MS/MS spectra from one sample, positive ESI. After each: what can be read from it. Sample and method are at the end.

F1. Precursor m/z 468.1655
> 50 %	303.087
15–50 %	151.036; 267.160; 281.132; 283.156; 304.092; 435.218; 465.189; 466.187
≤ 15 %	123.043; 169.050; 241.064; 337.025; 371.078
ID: Formula candidates: C20H31NNaO8S+ (score 0.09, explains 80%). Observed at 149 s.

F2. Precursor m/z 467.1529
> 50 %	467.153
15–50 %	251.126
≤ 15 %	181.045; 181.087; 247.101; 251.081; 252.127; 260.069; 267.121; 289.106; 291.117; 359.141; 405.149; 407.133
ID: Neutral losses: C2H4O2 to 407.133, C6H8O6 to 291.117. Observed at 141 s.

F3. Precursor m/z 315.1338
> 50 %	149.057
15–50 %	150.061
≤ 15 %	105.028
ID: Formula candidates: C17H19N2O4+ (score 0.55, explains 54%). If right, neutral C17H18N2O4, [M+H]+. Under C17H19N2O4+: main product ions: 149.057 C4H9N2O4+, 105.028 C2H5N2O3+. Observed at 73 s.

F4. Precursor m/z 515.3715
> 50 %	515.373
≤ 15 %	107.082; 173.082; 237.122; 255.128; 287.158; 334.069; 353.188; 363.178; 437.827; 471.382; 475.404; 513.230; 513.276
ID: Best ion formula, uncertain: C30H52NaO5+. Another ion of the same compound would help confirm this. Observed at 385 s.

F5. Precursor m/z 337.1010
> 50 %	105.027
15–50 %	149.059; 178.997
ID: Best ion formula, uncertain: C18H18NaO5+. Another ion of the same compound would help confirm this. Observed at 3 s.

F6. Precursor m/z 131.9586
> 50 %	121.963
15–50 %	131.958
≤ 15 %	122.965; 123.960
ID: Reads as inorganic or metal-containing ion. This scan alone may not settle the call. (p = 0.71). Observed at 451 s.

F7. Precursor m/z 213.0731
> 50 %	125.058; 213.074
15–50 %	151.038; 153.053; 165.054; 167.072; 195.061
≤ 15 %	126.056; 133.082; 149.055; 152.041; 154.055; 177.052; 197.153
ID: Best ion formula, uncertain: C8H14NaO5+. Observed at 78 s.

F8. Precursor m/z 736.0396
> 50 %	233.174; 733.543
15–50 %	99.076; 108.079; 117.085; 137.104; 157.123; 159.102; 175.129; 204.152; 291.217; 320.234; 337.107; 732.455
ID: Low-mass fragments fit 157.123 C9H17O2+. Observed at 362 s.

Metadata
Source: Homo sapiens
Mass spectrometer: maXis
Sample metadata: clinical group: healthy; material: skin
Title: DrugMetabolism
